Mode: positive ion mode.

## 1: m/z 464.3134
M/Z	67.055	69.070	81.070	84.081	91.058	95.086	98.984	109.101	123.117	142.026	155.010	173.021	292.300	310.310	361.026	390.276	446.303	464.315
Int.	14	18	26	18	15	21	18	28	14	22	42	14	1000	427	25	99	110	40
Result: Fragments: 446.303 C23H45NO5P+, 155.010 C3H8O5P+. Likely formula C23H46NO6P ([M+H]+, ion C23H47NO6P+). Observed at 948 s.

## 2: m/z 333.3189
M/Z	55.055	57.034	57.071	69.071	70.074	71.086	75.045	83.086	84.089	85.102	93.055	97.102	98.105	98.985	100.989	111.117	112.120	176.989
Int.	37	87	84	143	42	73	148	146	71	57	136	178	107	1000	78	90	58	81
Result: Best ion formula, uncertain: C19H42NO3+. What was isolated is the M+1 isotope of that ion. Observed at 929 s.

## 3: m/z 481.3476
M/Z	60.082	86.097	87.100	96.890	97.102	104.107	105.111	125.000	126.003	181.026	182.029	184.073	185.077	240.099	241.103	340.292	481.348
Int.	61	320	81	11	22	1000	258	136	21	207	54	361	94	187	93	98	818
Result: Low-mass fragments fit 104.107 C5H14NO+, 86.097 C5H12N+. Observed at 886 s.

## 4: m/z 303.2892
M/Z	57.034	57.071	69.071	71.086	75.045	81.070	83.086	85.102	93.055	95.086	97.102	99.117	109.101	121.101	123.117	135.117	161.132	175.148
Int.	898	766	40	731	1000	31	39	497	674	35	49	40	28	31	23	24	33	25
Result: Fragment formulas: 75.045 C3H7O2+, 57.071 C4H9+, 57.034 C3H5O+. A weak lead: MG O-15:0, C18H38O3, [M+H]+. Observed at 938 s.

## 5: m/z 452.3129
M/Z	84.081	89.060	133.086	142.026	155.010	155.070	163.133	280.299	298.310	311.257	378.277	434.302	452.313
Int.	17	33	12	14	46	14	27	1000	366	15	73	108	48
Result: Best ion formula, uncertain: C22H47NO6P+. A better scan would help confirm this. Observed at 932 s.

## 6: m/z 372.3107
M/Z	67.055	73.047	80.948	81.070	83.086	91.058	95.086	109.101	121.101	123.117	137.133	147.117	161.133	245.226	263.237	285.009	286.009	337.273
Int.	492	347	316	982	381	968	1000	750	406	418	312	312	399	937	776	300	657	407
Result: Fragments: 245.226 C18H29+, 95.086 C7H11+, 81.070 C6H9+. Probably MG 18:2, C21H38O4, as [M+NH4]+. Observed at 912 s.

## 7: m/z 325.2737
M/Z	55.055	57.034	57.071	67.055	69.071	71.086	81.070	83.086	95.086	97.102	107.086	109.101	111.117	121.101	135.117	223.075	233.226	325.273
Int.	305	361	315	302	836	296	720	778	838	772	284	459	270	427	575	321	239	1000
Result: Fragment formulas: 95.086 C7H11+, 83.086 C6H11+, 69.071 C5H9+. Likely formula C20H38O4 ([M+H-H2O]+, ion C20H37O3+). Class: Glycerolipids. Observed at 926 s.

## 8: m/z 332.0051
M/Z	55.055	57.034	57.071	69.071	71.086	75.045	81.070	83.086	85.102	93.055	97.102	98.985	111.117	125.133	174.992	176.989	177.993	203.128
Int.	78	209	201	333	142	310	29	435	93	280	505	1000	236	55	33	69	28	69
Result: Low-mass fragments fit 111.117 C8H15+, 97.102 C7H13+, 93.055 C3H9O3+, 85.102 C6H13+, 83.086 C6H11+, 75.045 C3H7O2+, 71.086 C5H11+, 69.071 C5H9+. Observed at 928 s.

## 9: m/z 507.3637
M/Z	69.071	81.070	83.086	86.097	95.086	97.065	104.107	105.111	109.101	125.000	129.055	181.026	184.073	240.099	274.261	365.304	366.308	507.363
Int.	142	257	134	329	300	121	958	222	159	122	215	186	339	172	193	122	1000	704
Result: Low-mass fragments fit 129.055 C6H9O3+, 109.101 C8H13+, 104.107 C5H14NO+, 95.086 C7H11+, 86.097 C5H12N+, 83.086 C6H11+, 81.070 C6H9+, 69.071 C5H9+. Observed at 903 s.

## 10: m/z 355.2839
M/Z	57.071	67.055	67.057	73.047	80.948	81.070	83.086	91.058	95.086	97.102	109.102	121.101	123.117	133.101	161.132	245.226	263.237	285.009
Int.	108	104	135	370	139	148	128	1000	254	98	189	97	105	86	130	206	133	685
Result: Fragments: 245.226 C18H29+, 109.102 C8H13+, 95.086 C7H11+. Composition C21H39O4+; not identified further. Some main peaks are unassigned, so the spectrum may be mixed. Observed at 932 s.

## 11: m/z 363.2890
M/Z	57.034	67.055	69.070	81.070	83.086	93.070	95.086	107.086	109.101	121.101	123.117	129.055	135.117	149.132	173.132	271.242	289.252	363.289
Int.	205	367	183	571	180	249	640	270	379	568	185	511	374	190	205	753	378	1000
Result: Assigned ions: 135.117 C10H15+, 129.055 C6H9O3+, 121.101 C9H13+, 109.101 C8H13+, 95.086 C7H11+, 81.070 C6H9+. Composition C23H39O3+; not identified further. Class: Glycerolipids. Observed at 945 s.

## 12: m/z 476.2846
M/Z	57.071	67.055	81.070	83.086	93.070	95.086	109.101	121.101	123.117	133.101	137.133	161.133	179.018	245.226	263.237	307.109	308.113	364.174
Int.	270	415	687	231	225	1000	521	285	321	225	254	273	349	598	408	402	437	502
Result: Low-mass fragments fit 161.133 C12H17+, 123.117 C9H15+, 121.101 C9H13+, 109.101 C8H13+, 95.086 C7H11+, 81.070 C6H9+, 67.055 C5H7+, 57.071 C4H9+. Observed at 913 s.

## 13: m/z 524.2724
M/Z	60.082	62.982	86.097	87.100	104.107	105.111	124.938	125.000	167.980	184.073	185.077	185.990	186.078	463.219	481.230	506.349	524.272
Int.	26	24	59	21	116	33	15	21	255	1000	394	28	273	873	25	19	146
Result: Low-mass fragments fit 104.107 C5H14NO+, 86.097 C5H12N+. Observed at 870 s.

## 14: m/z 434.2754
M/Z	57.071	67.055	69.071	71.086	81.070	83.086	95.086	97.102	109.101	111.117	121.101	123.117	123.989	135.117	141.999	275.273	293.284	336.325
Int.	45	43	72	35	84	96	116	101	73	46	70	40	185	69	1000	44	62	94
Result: Low-mass fragments fit 135.117 C10H15+, 121.101 C9H13+, 109.101 C8H13+, 97.102 C7H13+, 95.086 C7H11+, 83.086 C6H11+, 81.070 C6H9+, 69.071 C5H9+. Observed at 945 s.

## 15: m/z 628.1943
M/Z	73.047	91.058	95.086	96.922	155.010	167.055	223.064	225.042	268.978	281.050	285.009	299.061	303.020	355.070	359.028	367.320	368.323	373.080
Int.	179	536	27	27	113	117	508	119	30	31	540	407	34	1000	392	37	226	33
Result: Likely siloxane background ion. Observed at 926 s.

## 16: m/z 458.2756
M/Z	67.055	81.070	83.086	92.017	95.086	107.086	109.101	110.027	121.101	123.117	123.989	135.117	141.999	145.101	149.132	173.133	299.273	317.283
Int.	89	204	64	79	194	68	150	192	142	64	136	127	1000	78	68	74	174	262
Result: Low-mass fragments fit 173.133 C13H17+, 145.101 C11H13+, 135.117 C10H15+, 121.101 C9H13+, 109.101 C8H13+, 95.086 C7H11+, 81.070 C6H9+, 67.055 C5H7+. Tentative formulas, best first: C24H44NO3S2+ (score 0.10, explains 87%). Observed at 922 s.

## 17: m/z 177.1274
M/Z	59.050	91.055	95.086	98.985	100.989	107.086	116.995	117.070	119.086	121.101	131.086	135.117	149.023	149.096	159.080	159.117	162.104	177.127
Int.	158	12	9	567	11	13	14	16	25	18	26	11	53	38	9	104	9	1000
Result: Precursor loses H2O to 159.117. Main product ions: 159.117 C12H15+, 149.096 C10H13O+, 59.050 C3H7O+. Composition C12H17O+; not identified further. Observed at 931 s.

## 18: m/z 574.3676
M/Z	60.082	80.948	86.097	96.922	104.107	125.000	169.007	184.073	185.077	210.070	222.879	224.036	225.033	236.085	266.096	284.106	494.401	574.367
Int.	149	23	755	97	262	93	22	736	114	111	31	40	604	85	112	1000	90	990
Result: Low-mass fragments fit 104.107 C5H14NO+, 86.097 C5H12N+. Observed at 889 s.

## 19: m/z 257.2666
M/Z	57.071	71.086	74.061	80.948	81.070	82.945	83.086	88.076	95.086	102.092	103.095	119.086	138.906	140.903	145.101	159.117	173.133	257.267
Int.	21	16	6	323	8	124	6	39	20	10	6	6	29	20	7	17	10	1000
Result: Likely inorganic or metal-containing ion. Observed at 925 s.

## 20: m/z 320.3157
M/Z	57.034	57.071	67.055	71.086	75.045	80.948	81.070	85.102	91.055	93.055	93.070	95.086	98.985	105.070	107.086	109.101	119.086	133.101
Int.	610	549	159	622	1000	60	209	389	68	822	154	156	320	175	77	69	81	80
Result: Fragment formulas: 93.055 C3H9O3+, 85.102 C6H13+, 75.045 C3H7O2+, 71.086 C5H11+, 57.071 C4H9+, 57.034 C3H5O+. A weak lead: MG O-15:0, C18H38O3, [M+NH4]+. Observed at 939 s.

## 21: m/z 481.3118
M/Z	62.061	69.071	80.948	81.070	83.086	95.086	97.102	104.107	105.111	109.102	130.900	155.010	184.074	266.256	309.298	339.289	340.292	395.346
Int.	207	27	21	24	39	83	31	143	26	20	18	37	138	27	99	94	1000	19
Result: Composition C23H47NO7P+; not identified further. What was isolated is the M+1 isotope of that ion. Observed at 879 s.

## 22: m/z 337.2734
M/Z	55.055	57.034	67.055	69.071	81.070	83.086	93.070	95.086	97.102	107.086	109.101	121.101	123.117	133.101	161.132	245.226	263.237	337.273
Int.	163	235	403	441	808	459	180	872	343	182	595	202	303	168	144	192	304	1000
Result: Fragments: 109.101 C8H13+, 95.086 C7H11+, 83.086 C6H11+, 81.070 C6H9+. A weak lead: MG 18:2, C21H38O4, [M+H-H2O]+. Observed at 902 s.

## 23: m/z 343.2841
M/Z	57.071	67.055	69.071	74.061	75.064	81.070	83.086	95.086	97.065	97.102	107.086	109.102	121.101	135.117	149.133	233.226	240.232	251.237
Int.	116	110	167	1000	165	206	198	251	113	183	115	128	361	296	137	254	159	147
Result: Fragments: 233.226 C17H29+, 135.117 C10H15+, 121.101 C9H13+, 95.086 C7H11+. Composition C20H39O4+; not identified further. Class: Glycerolipids. Observed at 912 s.

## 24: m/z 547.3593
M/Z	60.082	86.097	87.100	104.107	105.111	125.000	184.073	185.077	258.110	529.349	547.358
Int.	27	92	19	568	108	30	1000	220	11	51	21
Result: Low-mass fragments fit 104.107 C5H14NO+, 86.097 C5H12N+. Observed at 886 s.

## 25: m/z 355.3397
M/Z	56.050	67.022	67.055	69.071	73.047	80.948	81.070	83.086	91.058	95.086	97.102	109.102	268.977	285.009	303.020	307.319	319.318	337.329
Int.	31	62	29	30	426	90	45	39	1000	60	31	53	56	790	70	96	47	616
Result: Precursor loses H2O to 337.329. Best ion formula, uncertain: C22H44NO2+. What was isolated is the M+1 isotope of that ion. Observed at 889 s.

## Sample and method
Study organism: Bathymodiolus antarcticus|1684310
Acquired on: Q Exactive
Preparation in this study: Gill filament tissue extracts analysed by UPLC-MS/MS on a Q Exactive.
Material: gill filament
Data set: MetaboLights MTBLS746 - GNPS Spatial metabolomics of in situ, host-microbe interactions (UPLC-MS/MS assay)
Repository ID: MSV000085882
